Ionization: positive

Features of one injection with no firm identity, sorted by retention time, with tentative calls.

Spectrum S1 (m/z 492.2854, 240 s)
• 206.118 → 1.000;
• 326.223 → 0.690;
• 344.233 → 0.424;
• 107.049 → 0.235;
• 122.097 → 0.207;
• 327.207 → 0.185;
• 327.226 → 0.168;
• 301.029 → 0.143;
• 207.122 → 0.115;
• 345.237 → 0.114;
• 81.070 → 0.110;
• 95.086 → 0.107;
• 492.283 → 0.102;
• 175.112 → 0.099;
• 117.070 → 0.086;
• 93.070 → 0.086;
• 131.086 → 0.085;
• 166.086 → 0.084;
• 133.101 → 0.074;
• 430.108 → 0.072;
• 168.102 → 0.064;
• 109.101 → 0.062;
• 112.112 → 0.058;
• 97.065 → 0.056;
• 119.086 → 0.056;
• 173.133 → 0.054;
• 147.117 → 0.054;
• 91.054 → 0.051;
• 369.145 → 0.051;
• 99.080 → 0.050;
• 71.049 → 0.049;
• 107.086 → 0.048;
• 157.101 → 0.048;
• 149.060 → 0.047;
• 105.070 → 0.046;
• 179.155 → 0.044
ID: By mass alone: 173.133 C13H17+, 168.102 C9H14NO2+, 147.117 C11H15+, 133.101 C10H13+, 131.086 C10H11+, 122.097 C8H12N+, 119.086 C9H11+, 117.070 C9H9+, 112.112 C7H14N+, 109.101 C8H13+, 107.049 C7H7O+, 99.080 C6H11O+, 97.065 C6H9O+, 95.086 C7H11+, 93.070 C7H9+, 91.054 C7H7+, 81.070 C6H9+. Ranked ion formulas (unconfirmed): C29H38N3O4+, score 0.34. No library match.

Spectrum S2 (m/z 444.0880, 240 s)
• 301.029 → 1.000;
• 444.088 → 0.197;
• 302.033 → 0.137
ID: Ranked ion formulas (unconfirmed): C12H24NNaO13P+, score 0.62; C18H23NO8PS+, score 0.16. The first would be C12H24NO13P as [M+Na]+. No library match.

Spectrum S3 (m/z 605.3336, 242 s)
• 303.170 → 1.000 = C17H23N2O3+;
• 243.149 → 0.273 = C15H19N2O+;
• 304.173 → 0.202;
• 301.154 → 0.125 = C17H21N2O3+;
• 302.161 → 0.086 = C14H24NO6+;
• 180.102 → 0.069 = C10H14NO2+;
• 302.178 → 0.066;
• 244.153 → 0.053;
• 166.087 → 0.049 = C9H12NO2+
ID: Ion C34H45N4O6+, likely [2M+H]+ of C17H22N2O3; structure open. Another ion of the same compound would help confirm this.

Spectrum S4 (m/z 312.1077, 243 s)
• 208.061 → 1.000 = C10H10NO4+ (C4H8O3 lost);
• 312.108 → 0.233 = C14H18NO7+ (precursor);
• 209.064 → 0.112;
• 266.066 → 0.095 = C12H12NO6+ (C2H6O lost);
• 95.086 → 0.060 = C7H11+;
• 277.216 → 0.059;
• 236.092 → 0.055 = C12H14NO4+ (C2H4O3 lost);
• 81.070 → 0.054 = C6H9+;
• 93.070 → 0.054 = C7H9+;
• 180.066 → 0.053 = C9H10NO3+ (C5H8O4 lost);
• 121.101 → 0.046 = C9H13+ (C5H5NO7 lost);
• 147.117 → 0.044 = C11H15+ (C3H3NO7 lost);
• 148.040 → 0.043 = C8H6NO2+ (C6H12O5 lost);
• 107.086 → 0.041 = C8H11+;
• 83.086 → 0.041 = C6H11+
ID: Ion C14H18NO7+, likely [M+H]+ of C14H17NO7; structure open.

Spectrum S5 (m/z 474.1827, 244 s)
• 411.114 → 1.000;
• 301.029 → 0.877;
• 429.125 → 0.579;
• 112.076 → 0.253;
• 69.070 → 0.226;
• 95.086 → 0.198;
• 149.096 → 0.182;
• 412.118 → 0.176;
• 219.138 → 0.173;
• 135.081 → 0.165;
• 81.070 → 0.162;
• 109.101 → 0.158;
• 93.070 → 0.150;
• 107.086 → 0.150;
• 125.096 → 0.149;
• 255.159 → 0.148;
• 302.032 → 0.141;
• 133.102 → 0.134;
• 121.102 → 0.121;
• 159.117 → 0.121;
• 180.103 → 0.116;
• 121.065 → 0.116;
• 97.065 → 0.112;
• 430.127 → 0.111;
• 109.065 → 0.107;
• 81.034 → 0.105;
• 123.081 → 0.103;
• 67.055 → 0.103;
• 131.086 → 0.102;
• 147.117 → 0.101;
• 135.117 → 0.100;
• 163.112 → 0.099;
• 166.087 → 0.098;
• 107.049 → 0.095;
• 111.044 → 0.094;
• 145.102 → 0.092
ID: Precursor loses C2H7N to 429.125. By mass alone: 166.087 C9H12NO2+, 163.112 C11H15O+, 159.117 C12H15+, 149.096 C10H13O+, 147.117 C11H15+, 145.102 C11H13+, 135.117 C10H15+, 135.081 C9H11O+, 133.102 C10H13+, 131.086 C10H11+, 125.096 C8H13O+, 123.081 C8H11O+, 121.102 C9H13+, 121.065 C8H9O+, 112.076 C6H10NO+, 111.044 C6H7O2+, 109.101 C8H13+, 109.065 C7H9O+, 107.086 C8H11+, 107.049 C7H7O+, 97.065 C6H9O+, 95.086 C7H11+, 93.070 C7H9+, 81.070 C6H9+, 81.034 C5H5O+, 69.070 C5H9+, 67.055 C5H7+. Formula: undetermined. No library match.

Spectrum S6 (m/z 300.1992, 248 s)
• 175.039 → 1.000;
• 163.148 → 0.815 = C12H19+ (C4H11NO2S lost);
• 112.076 → 0.812 = C6H10NO+ (C10H20OS lost);
• 215.071 → 0.563;
• 86.097 → 0.557 = C5H12N+;
• 93.070 → 0.441 = C7H9+;
• 169.065 → 0.400;
• 69.070 → 0.382 = C5H9+;
• 107.086 → 0.373 = C8H11+ (C8H19NO2S lost);
• 81.070 → 0.361 = C6H9+;
• 79.054 → 0.361 = C6H7+;
• 95.086 → 0.335 = C7H11+;
• 121.101 → 0.312 = C9H13+ (C7H17NO2S lost);
• 283.173 → 0.310 = C16H27O2S+ (NH3 lost);
• 67.055 → 0.200 = C5H7+;
• 123.044 → 0.184 = C7H7O2+ (C9H23NS lost);
• 197.060 → 0.183;
• 164.151 → 0.176;
• 84.081 → 0.175 = C5H10N+;
• 161.133 → 0.168 = C12H17+ (C4H13NO2S lost);
• 123.117 → 0.166 = C9H15+ (C7H15NO2S lost);
• 97.065 → 0.158 = C6H9O+;
• 109.101 → 0.156 = C8H13+ (C8H17NO2S lost);
• 135.081 → 0.152 = C9H11O+ (C7H19NOS lost);
• 89.060 → 0.152;
• 173.060 → 0.144;
• 187.076 → 0.142;
• 123.081 → 0.138 = C8H11O+ (C8H19NOS lost);
• 139.076 → 0.136 = C8H11O2+ (C8H19NS lost);
• 119.086 → 0.136 = C9H11+ (C7H19NO2S lost);
• 175.076 → 0.131;
• 187.149 → 0.130 = C14H19+ (C2H11NO2S lost);
• 83.086 → 0.129 = C6H11+;
• 217.049 → 0.123;
• 55.055 → 0.121 = C4H7+;
• 149.060 → 0.109 = C9H9O2+ (C7H21NS lost)
ID: Best ion formula, uncertain: C16H30NO2S+.

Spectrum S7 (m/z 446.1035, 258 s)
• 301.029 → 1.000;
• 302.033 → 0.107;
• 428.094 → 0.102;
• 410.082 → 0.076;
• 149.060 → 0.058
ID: Precursor loses H2O to 428.094. Ranked ion formulas (unconfirmed): C12H26NNaO13P+, score 0.49; C22H22Cl2N3O3+, score 0.25; C19H25ClNO7S+, score 0.18. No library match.

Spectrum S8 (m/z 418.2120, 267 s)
• 130.065 → 1.000 = C9H8N+;
• 289.155 → 0.590 = C16H21N2O3+ (C9H7N lost);
• 301.154 → 0.141 = C17H21N2O3+ (C8H7N lost);
• 229.134 → 0.113 = C14H17N2O+ (C11H11NO2 lost);
• 131.069 → 0.106;
• 290.158 → 0.077;
• 418.212 → 0.053 = C25H28N3O3+ (precursor);
• 294.137 → 0.047;
• 347.258 → 0.045;
• 97.065 → 0.041 = C6H9O+;
• 86.060 → 0.040 = C4H8NO+
ID: Ion C25H28N3O3+, likely [M+H]+ of C25H27N3O3; structure open.
